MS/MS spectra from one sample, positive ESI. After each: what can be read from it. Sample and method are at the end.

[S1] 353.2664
99.0793 <8.9> [C6H11O+], 151.1083 <7.5>, 157.1215 <12.9> [C9H17O2+ loss of C12H20O2], 237.1845 <23.5> [C15H25O2+ loss of C6H12O2], 249.2196 <8.8> [C17H29O+ loss of C4H8O3], 259.2001 <13.4>, 263.2372 <11.5> [C18H31O+ loss of C3H6O3], 277.2167 <100.0> [C18H29O2+ loss of C3H8O2], 278.1540 <7.6>, 278.2225 <16.4>, 335.2556 <78.0> [C21H35O3+ loss of H2O], 336.2618 <19.1>, 351.2948 <10.7>, 353.2707 <66.9> [C21H37O4+ (precursor)]
Annotation: Tentative composition C21H37O4+. Confidence 0.87. Retention 6.4 min.

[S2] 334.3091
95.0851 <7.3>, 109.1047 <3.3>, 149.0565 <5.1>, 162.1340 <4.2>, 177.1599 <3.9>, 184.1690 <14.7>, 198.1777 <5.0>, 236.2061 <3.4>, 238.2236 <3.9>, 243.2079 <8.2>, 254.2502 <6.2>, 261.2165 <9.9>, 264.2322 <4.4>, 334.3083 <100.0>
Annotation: Tentative composition C22H40NO+. This spectrum alone may not be enough to confirm it. Retention 6.4 min.

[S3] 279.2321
95.0873 <13.9> [C7H11+ loss of C11H20O2], 109.1014 <8.9> [C8H13+ loss of C10H18O2], 123.1165 <5.5> [C9H15+ loss of C9H16O2], 127.1131 <3.1> [C8H15O+ loss of C10H16O], 137.1349 <3.1>, 169.1236 <12.2> [C10H17O2+ loss of C8H14], 173.1322 <3.5>, 195.1381 <5.0> [C12H19O2+ loss of C6H12], 209.1523 <3.0> [C13H21O2+ loss of C5H10], 243.2084 <3.7> [C18H27+ loss of 2 H2O], 251.2389 <3.0> [C17H31O+ loss of CO], 261.2226 <4.1> [C18H29O+ loss of H2O], 263.2311 <4.2>, 279.2325 <100.0> [C18H31O2+ (precursor)]
Annotation: Composition C18H31O2+; not identified further. Confidence 0.99. Retention 6.4 min.

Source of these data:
Source: Homo sapiens
Instrument: maXis
Treatment: decomposition of donor body outdoors
Extract: 80% methanol
Material: skin swab
Method: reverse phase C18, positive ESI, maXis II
Clinical group: deceased
Study: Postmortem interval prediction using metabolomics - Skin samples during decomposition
